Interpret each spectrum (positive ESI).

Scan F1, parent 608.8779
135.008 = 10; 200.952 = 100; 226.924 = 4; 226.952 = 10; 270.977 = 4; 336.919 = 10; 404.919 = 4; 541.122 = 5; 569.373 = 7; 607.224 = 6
Likely inorganic or metal-containing ion. Estimated probability 0.80. tR 565 s.

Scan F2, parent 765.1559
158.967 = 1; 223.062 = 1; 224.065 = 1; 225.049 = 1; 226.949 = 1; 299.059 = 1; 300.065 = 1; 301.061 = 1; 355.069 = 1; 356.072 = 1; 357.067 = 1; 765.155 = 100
Likely siloxane background ion. This scan alone may not settle the call. Estimated probability 0.93. tR 574 s.

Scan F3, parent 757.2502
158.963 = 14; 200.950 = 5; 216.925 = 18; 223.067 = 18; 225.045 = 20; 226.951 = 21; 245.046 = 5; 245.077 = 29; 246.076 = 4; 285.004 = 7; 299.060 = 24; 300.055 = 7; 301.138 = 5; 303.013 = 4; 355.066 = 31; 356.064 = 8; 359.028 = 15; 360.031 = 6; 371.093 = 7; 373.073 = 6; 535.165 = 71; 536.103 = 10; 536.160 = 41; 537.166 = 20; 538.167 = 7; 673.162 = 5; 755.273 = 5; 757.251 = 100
Likely siloxane background ion. Estimated probability 0.95. tR 575 s.

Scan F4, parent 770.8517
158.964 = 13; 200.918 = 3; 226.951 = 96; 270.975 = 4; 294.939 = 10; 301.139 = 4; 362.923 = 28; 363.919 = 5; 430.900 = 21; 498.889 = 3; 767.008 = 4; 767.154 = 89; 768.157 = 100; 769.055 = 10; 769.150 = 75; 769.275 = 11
Likely salt cluster ion: C11H7O18F6Na10+. This scan alone may not settle the call. Estimated probability 0.87. tR 576 s.

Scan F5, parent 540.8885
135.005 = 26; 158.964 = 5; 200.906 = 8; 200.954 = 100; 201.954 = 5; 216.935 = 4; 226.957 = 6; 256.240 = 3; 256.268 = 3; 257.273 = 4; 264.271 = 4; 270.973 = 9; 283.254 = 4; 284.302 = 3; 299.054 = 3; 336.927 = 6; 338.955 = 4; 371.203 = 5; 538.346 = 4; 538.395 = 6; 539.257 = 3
Likely inorganic or metal-containing ion. Estimated probability 0.80. tR 578 s.

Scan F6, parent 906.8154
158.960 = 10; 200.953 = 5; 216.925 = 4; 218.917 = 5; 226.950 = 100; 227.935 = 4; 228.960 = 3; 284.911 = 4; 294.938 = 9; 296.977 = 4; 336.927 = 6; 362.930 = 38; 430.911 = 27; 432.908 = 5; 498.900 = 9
Likely salt cluster ion: C13H13O26Na14+. Estimated probability 0.90. tR 580 s.

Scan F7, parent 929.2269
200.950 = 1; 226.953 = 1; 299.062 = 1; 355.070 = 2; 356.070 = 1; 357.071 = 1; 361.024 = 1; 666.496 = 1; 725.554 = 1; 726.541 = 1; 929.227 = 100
Likely siloxane background ion. This scan alone may not settle the call. Estimated probability 0.93. tR 582 s.

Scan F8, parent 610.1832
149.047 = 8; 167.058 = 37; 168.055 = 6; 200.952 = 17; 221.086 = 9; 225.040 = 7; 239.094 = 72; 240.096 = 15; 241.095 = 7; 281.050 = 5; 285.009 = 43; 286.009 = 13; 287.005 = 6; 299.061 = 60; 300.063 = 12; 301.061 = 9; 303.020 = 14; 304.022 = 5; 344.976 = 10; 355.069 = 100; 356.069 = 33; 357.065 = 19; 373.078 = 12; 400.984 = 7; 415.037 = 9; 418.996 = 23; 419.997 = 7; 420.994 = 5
Likely siloxane background ion. This scan alone may not settle the call. Estimated probability 0.93. tR 583 s.

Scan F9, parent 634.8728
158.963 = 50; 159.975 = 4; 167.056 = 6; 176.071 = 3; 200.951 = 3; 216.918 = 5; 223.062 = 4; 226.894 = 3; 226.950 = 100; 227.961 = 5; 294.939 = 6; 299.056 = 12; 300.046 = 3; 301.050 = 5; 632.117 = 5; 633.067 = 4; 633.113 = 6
Likely inorganic or metal-containing ion. Estimated probability 0.80. tR 583 s.

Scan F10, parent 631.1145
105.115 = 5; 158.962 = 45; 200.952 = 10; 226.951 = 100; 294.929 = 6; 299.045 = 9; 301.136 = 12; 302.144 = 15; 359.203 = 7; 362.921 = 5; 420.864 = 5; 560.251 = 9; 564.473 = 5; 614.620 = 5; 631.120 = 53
Likely inorganic or metal-containing ion. Estimated probability 0.80. tR 585 s.

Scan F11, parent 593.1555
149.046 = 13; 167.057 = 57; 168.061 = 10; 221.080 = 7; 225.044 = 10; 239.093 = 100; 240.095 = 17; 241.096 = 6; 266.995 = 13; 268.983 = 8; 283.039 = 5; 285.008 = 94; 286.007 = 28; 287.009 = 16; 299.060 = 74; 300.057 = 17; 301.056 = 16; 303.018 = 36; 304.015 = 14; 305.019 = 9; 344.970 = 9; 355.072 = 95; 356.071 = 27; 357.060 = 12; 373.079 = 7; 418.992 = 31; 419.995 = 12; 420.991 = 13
Likely siloxane background ion. Estimated probability 0.95. tR 585 s.

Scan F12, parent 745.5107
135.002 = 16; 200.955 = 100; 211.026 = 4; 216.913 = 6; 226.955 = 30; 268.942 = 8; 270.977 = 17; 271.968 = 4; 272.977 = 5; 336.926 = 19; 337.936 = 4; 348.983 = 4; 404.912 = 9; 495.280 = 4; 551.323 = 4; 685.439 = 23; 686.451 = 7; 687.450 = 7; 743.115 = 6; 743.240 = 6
Ion formula probably C39H74N2O9P+. This scan alone may not settle the call. Estimated probability 0.77. tR 591 s.
Peak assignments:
m/z 211.026 C8H8N2O3P+
m/z 272.977 C9H6O8P+
m/z 495.280 C22H44N2O8P+
m/z 685.439 C37H66O9P+ loss of C2H8N2

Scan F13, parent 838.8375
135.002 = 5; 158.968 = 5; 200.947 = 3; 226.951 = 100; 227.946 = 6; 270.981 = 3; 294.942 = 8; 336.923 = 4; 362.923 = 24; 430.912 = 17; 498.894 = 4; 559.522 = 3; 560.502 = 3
Likely salt cluster ion: C12H8O20F6Na11+. Estimated probability 0.89. tR 594 s.

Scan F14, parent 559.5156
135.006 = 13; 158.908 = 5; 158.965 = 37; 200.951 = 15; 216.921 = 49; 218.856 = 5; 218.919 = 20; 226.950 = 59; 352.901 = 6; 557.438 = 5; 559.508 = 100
Likely inorganic or metal-containing ion. Estimated probability 0.80. tR 597 s.

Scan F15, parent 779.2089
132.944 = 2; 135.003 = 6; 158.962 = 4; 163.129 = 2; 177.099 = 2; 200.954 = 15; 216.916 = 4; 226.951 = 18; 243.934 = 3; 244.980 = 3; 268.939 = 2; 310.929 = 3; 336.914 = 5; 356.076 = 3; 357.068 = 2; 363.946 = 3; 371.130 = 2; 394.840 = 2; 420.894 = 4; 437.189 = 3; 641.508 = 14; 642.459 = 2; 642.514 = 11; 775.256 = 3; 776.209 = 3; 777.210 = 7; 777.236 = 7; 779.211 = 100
Likely siloxane background ion. This scan alone may not settle the call. Estimated probability 0.93. tR 597 s.

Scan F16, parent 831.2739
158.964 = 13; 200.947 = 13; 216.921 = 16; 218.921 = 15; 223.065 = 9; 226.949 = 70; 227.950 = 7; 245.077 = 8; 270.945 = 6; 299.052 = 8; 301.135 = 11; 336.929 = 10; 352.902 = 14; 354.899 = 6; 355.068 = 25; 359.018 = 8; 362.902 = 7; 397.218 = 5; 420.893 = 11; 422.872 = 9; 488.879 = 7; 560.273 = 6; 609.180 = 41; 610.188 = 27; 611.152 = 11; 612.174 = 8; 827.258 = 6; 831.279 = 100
Likely siloxane background ion. This scan alone may not settle the call. Estimated probability 0.93. tR 600 s.

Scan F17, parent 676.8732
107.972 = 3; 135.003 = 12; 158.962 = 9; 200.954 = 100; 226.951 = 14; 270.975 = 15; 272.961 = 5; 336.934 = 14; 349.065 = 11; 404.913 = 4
Likely inorganic or metal-containing ion. Estimated probability 0.80. tR 606 s.

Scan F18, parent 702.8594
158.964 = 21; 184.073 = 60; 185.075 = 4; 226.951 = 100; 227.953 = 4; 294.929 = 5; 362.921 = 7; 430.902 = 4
Likely salt cluster ion: C7H14O21P2Na9+. This scan alone may not settle the call. Estimated probability 0.79. tR 609 s.

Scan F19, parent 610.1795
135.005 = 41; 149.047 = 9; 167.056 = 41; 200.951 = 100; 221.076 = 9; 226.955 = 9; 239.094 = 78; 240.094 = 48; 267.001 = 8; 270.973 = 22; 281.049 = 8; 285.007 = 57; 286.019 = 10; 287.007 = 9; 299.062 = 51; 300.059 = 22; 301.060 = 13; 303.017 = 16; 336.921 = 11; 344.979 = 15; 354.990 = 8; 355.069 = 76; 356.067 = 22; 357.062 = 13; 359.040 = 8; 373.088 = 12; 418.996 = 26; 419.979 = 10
Likely siloxane background ion. Estimated probability 0.95. tR 609 s.

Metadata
Source given for the study: animalia
Mass spectrometer: maXis
Preparation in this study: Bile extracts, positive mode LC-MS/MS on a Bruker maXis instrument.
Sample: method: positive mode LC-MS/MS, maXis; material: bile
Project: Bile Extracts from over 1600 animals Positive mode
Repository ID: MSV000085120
